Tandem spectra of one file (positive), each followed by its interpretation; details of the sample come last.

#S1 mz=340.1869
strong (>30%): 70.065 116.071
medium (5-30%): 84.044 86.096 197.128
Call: [M+H]+ of C16H25N3O5; a weak lead is CCC(C)C(NC(=O)C1CCC(=O)N1)C(=O)N1CCCC1C(=O)O or something close to it. RT 4.1 min.
Annotated peaks: 70.065 C4H8N+; 84.044 C4H6NO+; 86.096 C5H12N+; 116.071 C5H10NO2+; 197.128 C10H17N2O2+
Candidates for C16H25N3O5 [M+H]+, with the chance of each: CCC(C)C(NC(=O)C1CCC(=O)N1)C(=O)N1CCCC1C(=O)O, p=0.60; CC(C)CC(NC(=O)C1CCC(=O)N1)C(=O)N1CCCC1C(=O)O, p=0.11; not listed, p=0.29

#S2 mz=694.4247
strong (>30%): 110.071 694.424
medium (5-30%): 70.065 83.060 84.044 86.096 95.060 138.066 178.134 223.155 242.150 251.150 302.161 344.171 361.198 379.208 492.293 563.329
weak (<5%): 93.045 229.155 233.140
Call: Likely formula C32H55N9O8 ([M+H]+, ion C32H56N9O8+). RT 4.2 min.
Annotated peaks: 70.065 C4H8N+; 83.060 C4H7N2+; 84.044 C4H6NO+; 86.096 C5H12N+; 93.045 C5H5N2+; 95.060 C5H7N2+; 110.071 C5H8N3+; 138.066 C6H8N3O+; 178.134 C10H16N3+; 223.155 C11H19N4O+; 229.155 C11H21N2O3+; 233.140 C12H17N4O+; 242.150 C11H20N3O3+; 302.161 C15H20N5O2+; 344.171 C16H26NO7+; 492.293 C23H38N7O5+; 563.329 C26H43N8O6+; 694.424 C32H56N9O8+ precursor

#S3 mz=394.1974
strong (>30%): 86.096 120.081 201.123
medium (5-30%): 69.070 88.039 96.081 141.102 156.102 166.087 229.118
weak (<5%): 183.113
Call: [M+H]+ of C19H27N3O6; a weak lead is Asp-Ile-Phe, CCC(C)C(NC(=O)C(N)CC(=O)O)C(=O)NC(Cc1ccccc1)C(=O)O or something close to it. Class: Polypeptides. RT 4.2 min.
Annotated peaks: 69.070 C5H9+; 86.096 C5H12N+; 88.039 C3H6NO2+; 96.081 C6H10N+; 120.081 C8H10N+; 141.102 C7H13N2O+; 156.102 C8H14NO2+; 166.087 C9H12NO2+; 183.113 C9H15N2O2+; 201.123 C9H17N2O3+; 229.118 C10H17N2O4+
Candidates for C19H27N3O6 [M+H]+, with the chance of each: Asp-Ile-Phe, CCC(C)C(NC(=O)C(N)CC(=O)O)C(=O)NC(Cc1ccccc1)C(=O)O, p=0.52; Asp-Leu-Phe, CC(C)CC(NC(=O)C(N)CC(=O)O)C(=O)NC(Cc1ccccc1)C(=O)O, p=0.07; not listed, p=0.41

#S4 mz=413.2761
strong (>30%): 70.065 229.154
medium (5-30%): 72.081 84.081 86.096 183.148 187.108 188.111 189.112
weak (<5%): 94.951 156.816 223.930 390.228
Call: [M+H]+ of C20H36N4O5; a weak lead is CCC(C)C(NC(=O)C(N)CC(C)C)C(=O)N1CCCC1C(=O)NC(C)C(=O)O or something close to it. Class: Polypeptides. RT 4.0 min.
Annotated peaks: 70.065 C4H8N+; 72.081 C4H10N+; 84.081 C5H10N+; 86.096 C5H12N+; 183.148 C10H19N2O+; 187.108 C8H15N2O3+; 189.112 C9H17O4+; 229.154 C11H21N2O3+

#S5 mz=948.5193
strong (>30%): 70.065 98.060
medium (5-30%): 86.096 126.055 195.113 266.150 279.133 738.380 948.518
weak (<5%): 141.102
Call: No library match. No confident formula. Fragments with one fitting formula: 126.055 C6H8NO2+, 98.060 C5H8NO+, 86.096 C5H12N+, 70.065 C4H8N+. Often a marker: 70.065 (proline immonium); isomers are possible. RT 4.0 min.

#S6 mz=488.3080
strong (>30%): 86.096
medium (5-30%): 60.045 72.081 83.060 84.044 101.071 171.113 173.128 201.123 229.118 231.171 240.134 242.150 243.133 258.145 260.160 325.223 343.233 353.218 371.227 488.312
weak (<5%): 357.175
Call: Likely formula C22H41N5O7 ([M+H]+, ion C22H42N5O7+). This scan alone may not settle the call. RT 4.1 min.
Annotated peaks: 60.045 C2H6NO+; 72.081 C4H10N+; 83.060 C4H7N2+; 84.044 C4H6NO+; 86.096 C5H12N+; 101.071 C4H9N2O+; 171.113 C8H15N2O2+; 173.128 C8H17N2O2+; 201.123 C9H17N2O3+; 229.118 C10H17N2O4+; 231.171 C11H23N2O3+; 240.134 C11H18N3O3+; 242.150 C11H20N3O3+; 243.133 C11H19N2O4+; 258.145 C11H20N3O4+; 260.160 C11H22N3O4+; 325.223 C16H29N4O3+; 353.218 C17H29N4O4+; 488.312 C22H42N5O7+ precursor

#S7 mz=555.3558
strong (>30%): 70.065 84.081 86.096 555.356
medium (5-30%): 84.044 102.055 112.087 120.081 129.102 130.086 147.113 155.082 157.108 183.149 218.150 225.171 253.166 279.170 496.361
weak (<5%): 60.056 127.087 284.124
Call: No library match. No confident formula. Fragments with one fitting formula: 157.108 C6H13N4O+, 155.082 C7H11N2O2+, 147.113 C6H15N2O2+, 130.086 C6H12NO2+, 129.102 C6H13N2O+, 120.081 C8H10N+, 112.087 C5H10N3+, 102.055 C4H8NO2+, 86.096 C5H12N+, 84.081 C5H10N+, 84.044 C4H6NO+, 70.065 C4H8N+. Often a marker: 86.096 (leucine or isoleucine immonium), 84.081 (lysine or pipecolate immonium), 84.044 (glutamate or glutamine fragment); isomers are possible. RT 4.0 min.

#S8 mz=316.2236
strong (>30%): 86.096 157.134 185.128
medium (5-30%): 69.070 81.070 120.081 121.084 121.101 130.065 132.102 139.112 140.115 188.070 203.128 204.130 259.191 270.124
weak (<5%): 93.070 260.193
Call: Likely formula C15H29N3O4 ([M+H]+, ion C15H30N3O4+). RT 4.1 min.
Annotated peaks: 69.070 C5H9+; 81.070 C6H9+; 86.096 C5H12N+; 93.070 C7H9+; 120.081 C8H10N+; 121.101 C9H13+; 130.065 C9H8N+; 132.102 C6H14NO2+; 139.112 C9H15O+; 157.134 C8H17N2O+; 185.128 C9H17N2O2+; 203.128 C10H19O4+

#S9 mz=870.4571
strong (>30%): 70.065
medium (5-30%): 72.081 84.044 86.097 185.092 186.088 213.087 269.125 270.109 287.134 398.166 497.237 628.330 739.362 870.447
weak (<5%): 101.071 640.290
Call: Likely formula C38H63N9O14 ([M+H]+, ion C38H64N9O14+). Class: Polypeptides. RT 4.1 min.
Annotated peaks: 70.065 C4H8N+; 72.081 C4H10N+; 84.044 C4H6NO+; 86.097 C5H12N+; 101.071 C4H9N2O+; 185.092 C8H13N2O3+; 186.088 C7H12N3O3+; 213.087 C9H13N2O4+; 270.109 C11H16N3O5+; 640.290 C22H42N9O13+; 739.362 C32H51N8O12+; 870.447 C38H64N9O14+ precursor

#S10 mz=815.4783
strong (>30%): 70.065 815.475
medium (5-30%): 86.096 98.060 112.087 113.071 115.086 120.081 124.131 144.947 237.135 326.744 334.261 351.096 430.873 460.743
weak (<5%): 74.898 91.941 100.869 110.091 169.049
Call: Tentative composition C39H63N10O9+. This ion alone may not settle the call. RT 4.2 min.
Annotated peaks: 70.065 C4H8N+; 86.096 C5H12N+; 98.060 C5H8NO+; 112.087 C5H10N3+; 113.071 C5H9N2O+; 115.086 C5H11N2O+; 120.081 C8H10N+; 237.135 C11H17N4O2+; 334.261 C18H32N5O+; 815.475 C39H63N10O9+ precursor

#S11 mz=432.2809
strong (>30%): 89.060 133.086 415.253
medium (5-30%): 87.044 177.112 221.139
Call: Likely Nonaethylene glycol, OCCOCCOCCOCCOCCOCCOCCOCCOCCO (C18H38O10, [M+NH4]+). Class: Organooxygen compounds. RT 3.9 min.
Annotated peaks: 87.044 C4H7O2+; 89.060 C4H9O2+ from *CCOCCO; 133.086 C6H13O3+ from *CCOCCOCCO; 177.112 C8H17O4+ from *CCOCCOCCOCCO; 221.139 C10H21O5+ from *CCOCCOCCOCCOCCO; 415.253 C18H39O10+ (NH3 lost)
Candidates for C18H38O10 [M+NH4]+, with the chance of each: Nonaethylene glycol, OCCOCCOCCOCCOCCOCCOCCOCCOCCO, p=0.88; not listed, p=0.12

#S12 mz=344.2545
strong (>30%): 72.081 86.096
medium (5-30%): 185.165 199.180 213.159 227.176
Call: [M+H]+ of C17H33N3O4; a weak lead is Val-Leu-Ile, CCC(C)C(NC(=O)C(CC(C)C)NC(=O)C(N)C(C)C)C(=O)O or something close to it. Class: Polypeptides. RT 4.2 min.
Annotated peaks: 72.081 C4H10N+; 86.096 C5H12N+; 185.165 C10H21N2O+; 199.180 C11H23N2O+; 213.159 C11H21N2O2+; 227.176 C12H23N2O2+

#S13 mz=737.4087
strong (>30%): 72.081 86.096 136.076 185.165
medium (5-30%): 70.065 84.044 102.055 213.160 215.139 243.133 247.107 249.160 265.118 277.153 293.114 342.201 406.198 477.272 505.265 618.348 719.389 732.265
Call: Likely formula C35H56N6O11 ([M+H]+, ion C35H57N6O11+). RT 4.2 min.
Annotated peaks: 70.065 C4H8N+; 72.081 C4H10N+; 84.044 C4H6NO+; 86.096 C5H12N+; 102.055 C4H8NO2+; 136.076 C8H10NO+; 185.165 C10H21N2O+; 213.160 C11H21N2O2+; 215.139 C10H19N2O3+; 243.133 C9H17N5O3+•; 247.107 C13H15N2O3+; 249.160 C14H21N2O2+; 265.118 C13H17N2O4+; 342.201 C14H26N6O4+•; 618.348 C28H50N4O11+•

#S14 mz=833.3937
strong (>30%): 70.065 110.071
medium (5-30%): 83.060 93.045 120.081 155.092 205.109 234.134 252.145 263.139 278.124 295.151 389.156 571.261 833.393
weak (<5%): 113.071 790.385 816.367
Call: Likely formula C40H52N10O10 ([M+H]+, ion C40H53N10O10+). RT 4.2 min.
Annotated peaks: 70.065 C4H8N+; 83.060 C4H7N2+; 93.045 C5H5N2+; 110.071 C5H8N3+; 113.071 C5H9N2O+; 120.081 C8H10N+; 155.092 C6H11N4O+; 205.109 C10H13N4O+; 263.139 C14H19N2O3+; 278.124 C12H16N5O3+; 571.261 C26H35N8O7+; 816.367 C40H50N9O10+ (NH3 lost); 833.393 C40H53N10O10+ precursor
Candidates for C40H52N10O10 [M+H]+, with the chance of each: NC(=O)NCCCC(NC(=O)C(N)Cc1cnc[nH]1)C(=O)NC(CCC(=O)O)C(=O)NC(Cc1ccccc1)C(=O)N1CCCC1C(=O)NC(Cc1ccccc1)C(=O)O (in silico), p=0.20; not listed, p=0.80

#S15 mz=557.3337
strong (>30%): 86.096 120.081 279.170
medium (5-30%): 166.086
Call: Tentative composition C30H45N4O6+. This scan alone may not settle the call. RT 4.0 min.
Annotated peaks: 86.096 C5H12N+; 120.081 C8H10N+; 166.086 C9H12NO2+; 279.170 C15H23N2O3+

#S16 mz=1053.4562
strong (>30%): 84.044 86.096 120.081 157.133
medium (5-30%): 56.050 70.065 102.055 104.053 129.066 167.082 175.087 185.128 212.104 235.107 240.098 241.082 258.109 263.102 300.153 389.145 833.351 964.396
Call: Tentative composition C45H69N10O17S+. RT 4.2 min.
Annotated peaks: 56.050 C3H6N+; 70.065 C4H8N+; 84.044 C4H6NO+; 86.096 C5H12N+; 102.055 C4H8NO2+; 104.053 C4H10NS+; 120.081 C8H10N+; 129.066 C5H9N2O2+; 157.133 C8H17N2O+; 175.087 C10H11N2O+; 185.128 C9H17N2O2+; 263.102 C13H15N2O4+; 964.396 C43H62N7O16S+ (C2H7N3O lost)

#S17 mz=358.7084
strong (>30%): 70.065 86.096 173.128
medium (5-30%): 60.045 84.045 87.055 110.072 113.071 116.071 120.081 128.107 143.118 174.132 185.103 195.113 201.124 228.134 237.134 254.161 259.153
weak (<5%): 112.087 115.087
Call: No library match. No confident formula. Fragments with one fitting formula: 143.118 C7H15N2O+, 128.107 C7H14NO+, 120.081 C8H10N+, 116.071 C5H10NO2+, 113.071 C5H9N2O+, 110.072 C5H8N3+, 87.055 C3H7N2O+, 86.096 C5H12N+, 84.045 C4H6NO+, 70.065 C4H8N+, 60.045 C2H6NO+. Often a marker: 86.096 (leucine or isoleucine immonium), 70.065 (proline immonium); isomers are possible. RT 4.1 min.

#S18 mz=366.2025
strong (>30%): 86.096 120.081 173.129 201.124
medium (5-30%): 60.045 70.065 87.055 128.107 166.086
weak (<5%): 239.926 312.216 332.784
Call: [M+H]+ of C18H27N3O5; a weak lead is Ser-Leu-Phe, CC(C)CC(NC(=O)C(N)CO)C(=O)NC(Cc1ccccc1)C(=O)O or something close to it. Class: Polypeptides. RT 4.2 min.
Annotated peaks: 60.045 C2H6NO+; 70.065 C4H8N+; 86.096 C5H12N+; 87.055 C3H7N2O+; 120.081 C8H10N+; 128.107 C7H14NO+; 166.086 C9H12NO2+; 173.129 C8H17N2O2+; 201.124 C9H17N2O3+
Candidates for C18H27N3O5 [M+H]+, with the chance of each: Ser-Leu-Phe, CC(C)CC(NC(=O)C(N)CO)C(=O)NC(Cc1ccccc1)C(=O)O, p=0.26; Ser-Ile-Phe, CCC(C)C(NC(=O)C(N)CO)C(=O)NC(Cc1ccccc1)C(=O)O, p=0.07; not listed, p=0.67

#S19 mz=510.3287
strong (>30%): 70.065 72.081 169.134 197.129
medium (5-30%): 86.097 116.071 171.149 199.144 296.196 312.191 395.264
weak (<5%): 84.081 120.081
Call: Likely CC(C)C(N)C(=O)NC(C(=O)N1CCCC1C(=O)NC(C(=O)N1CCCC1C(=O)O)C(C)C)C(C)C or a close isomer (C25H43N5O6, [M+H]+). Class: Polypeptides. RT 4.0 min.
Annotated peaks: 70.065 C4H8N+; 72.081 C4H10N+; 84.081 C5H10N+; 86.097 C5H12N+; 116.071 C5H10NO2+; 120.081 C8H10N+; 169.134 C9H17N2O+; 171.149 C9H19N2O+; 197.129 C10H17N2O2+; 199.144 C10H19N2O2+; 312.191 C15H26N3O4+
Candidates for C25H43N5O6 [M+H]+, with the chance of each: CC(C)C(N)C(=O)NC(C(=O)N1CCCC1C(=O)NC(C(=O)N1CCCC1C(=O)O)C(C)C)C(C)C, p=0.73; not listed, p=0.27

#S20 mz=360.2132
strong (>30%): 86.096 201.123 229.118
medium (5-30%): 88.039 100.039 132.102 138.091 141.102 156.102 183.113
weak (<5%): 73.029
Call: [M+H]+ of C16H29N3O6; a weak lead is Asp-Leu-Ile, CCC(C)C(NC(=O)C(CC(C)C)NC(=O)C(N)CC(=O)O)C(=O)O or something close to it. Class: Polypeptides. RT 4.1 min.
Annotated peaks: 73.029 C3H5O2+; 86.096 C5H12N+; 88.039 C3H6NO2+; 100.039 C4H6NO2+; 132.102 C6H14NO2+; 138.091 C8H12NO+; 141.102 C7H13N2O+; 156.102 C8H14NO2+; 183.113 C9H15N2O2+; 201.123 C9H17N2O3+; 229.118 C10H17N2O4+
Candidates for C16H29N3O6 [M+H]+, with the chance of each: Asp-Ile-Ile, CCC(C)C(NC(=O)C(NC(=O)C(N)CC(=O)O)C(C)CC)C(=O)O, p=0.11; Asp-Leu-Ile, CCC(C)C(NC(=O)C(CC(C)C)NC(=O)C(N)CC(=O)O)C(=O)O, p=0.08; Asp-Leu-Leu, CC(C)CC(NC(=O)C(CC(C)C)NC(=O)C(N)CC(=O)O)C(=O)O, p=0.07; Asp-Ile-Leu, CCC(C)C(NC(=O)C(N)CC(=O)O)C(=O)NC(CC(C)C)C(=O)O, p=0.07; not listed, p=0.67

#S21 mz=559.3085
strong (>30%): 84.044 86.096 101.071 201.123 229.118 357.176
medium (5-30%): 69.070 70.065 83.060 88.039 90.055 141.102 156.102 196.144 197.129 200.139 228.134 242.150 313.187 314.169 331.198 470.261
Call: Likely formula C24H42N6O9 ([M+H]+, ion C24H43N6O9+). RT 4.0 min.
Annotated peaks: 69.070 C5H9+; 70.065 C4H8N+; 83.060 C4H7N2+; 84.044 C4H6NO+; 86.096 C5H12N+; 88.039 C3H6NO2+; 90.055 C3H8NO2+; 101.071 C4H9N2O+; 141.102 C7H13N2O+; 156.102 C8H14NO2+; 196.144 C10H18N3O+; 197.129 C10H17N2O2+; 200.139 C9H18N3O2+; 201.123 C9H17N2O3+; 228.134 C10H18N3O3+; 229.118 C10H17N2O4+; 242.150 C11H20N3O3+; 313.187 C14H25N4O4+; 331.198 C14H27N4O5+; 357.176 C15H25N4O6+; 470.261 C21H36N5O7+ (C3H7NO2 lost)
Candidates for C24H42N6O9 [M+H]+, with the chance of each: CC(C)CC(NC(=O)C(N)CC(=O)O)C(=O)NC(CCC(N)=O)C(=O)NC(CC(C)C)C(=O)NC(C)C(=O)O (in silico), p=0.10; not listed, p=0.90

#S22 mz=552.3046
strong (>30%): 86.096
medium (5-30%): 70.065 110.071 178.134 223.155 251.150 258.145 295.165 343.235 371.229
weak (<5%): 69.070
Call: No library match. No confident formula. Fragments with one fitting formula: 110.071 C5H8N3+, 86.096 C5H12N+, 70.065 C4H8N+. Often a marker: 110.071 (histidine immonium), 86.096 (leucine or isoleucine immonium); isomers are possible. RT 4.1 min.

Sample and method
Source: Homo sapiens
Mass spectrometer: Q Exactive
Clinical group: cystic fibrosis
Treatment: after Trikafta
Study: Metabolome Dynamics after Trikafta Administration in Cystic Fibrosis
Tags: Cystic fibrosis, TRIKAFTA
